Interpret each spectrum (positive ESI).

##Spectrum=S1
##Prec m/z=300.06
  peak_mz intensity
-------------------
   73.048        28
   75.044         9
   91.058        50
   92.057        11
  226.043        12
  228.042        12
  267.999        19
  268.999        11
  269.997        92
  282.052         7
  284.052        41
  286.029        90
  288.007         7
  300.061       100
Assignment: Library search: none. No formula scored well. Retention 12 s.

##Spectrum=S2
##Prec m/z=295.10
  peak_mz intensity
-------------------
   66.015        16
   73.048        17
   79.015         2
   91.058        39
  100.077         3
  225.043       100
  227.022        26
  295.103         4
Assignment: Likely siloxane background ion. Retention 13 s.

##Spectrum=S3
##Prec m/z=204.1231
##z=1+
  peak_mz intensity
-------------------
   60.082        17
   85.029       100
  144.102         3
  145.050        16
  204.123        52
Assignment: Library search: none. No formula scored well. Retention 16 s.

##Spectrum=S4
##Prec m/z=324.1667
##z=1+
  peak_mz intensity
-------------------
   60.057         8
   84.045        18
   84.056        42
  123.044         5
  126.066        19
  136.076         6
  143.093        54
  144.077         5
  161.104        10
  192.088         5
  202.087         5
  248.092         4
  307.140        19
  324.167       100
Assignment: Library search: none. No formula scored well. Retention 19 s.

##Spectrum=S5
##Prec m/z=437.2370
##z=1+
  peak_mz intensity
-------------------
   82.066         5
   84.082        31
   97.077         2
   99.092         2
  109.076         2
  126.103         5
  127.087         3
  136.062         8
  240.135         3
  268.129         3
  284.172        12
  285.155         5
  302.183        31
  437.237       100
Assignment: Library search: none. No formula scored well. Retention 20 s.

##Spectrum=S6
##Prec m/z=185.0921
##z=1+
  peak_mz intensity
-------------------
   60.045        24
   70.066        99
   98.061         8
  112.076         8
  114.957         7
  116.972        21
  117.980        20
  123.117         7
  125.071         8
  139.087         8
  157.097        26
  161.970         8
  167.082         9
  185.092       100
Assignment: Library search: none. No formula scored well. Retention 20 s.

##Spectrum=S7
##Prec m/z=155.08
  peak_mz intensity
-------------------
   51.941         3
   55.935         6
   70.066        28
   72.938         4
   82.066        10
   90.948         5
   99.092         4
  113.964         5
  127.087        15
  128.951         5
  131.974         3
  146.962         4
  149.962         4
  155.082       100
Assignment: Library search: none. No formula scored well. Retention 22 s.

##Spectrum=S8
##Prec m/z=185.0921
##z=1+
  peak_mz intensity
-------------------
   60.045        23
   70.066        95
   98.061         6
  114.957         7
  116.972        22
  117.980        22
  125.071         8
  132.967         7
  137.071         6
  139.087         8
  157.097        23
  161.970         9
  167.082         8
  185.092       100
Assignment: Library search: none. No formula scored well. Retention 23 s.

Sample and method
Organism: Fusarium avenaceum
Acquired on: Q Exactive Plus
Preparation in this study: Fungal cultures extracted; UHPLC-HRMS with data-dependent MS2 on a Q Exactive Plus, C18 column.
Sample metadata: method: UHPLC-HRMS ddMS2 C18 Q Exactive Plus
Project: environmental fungi dataset 01
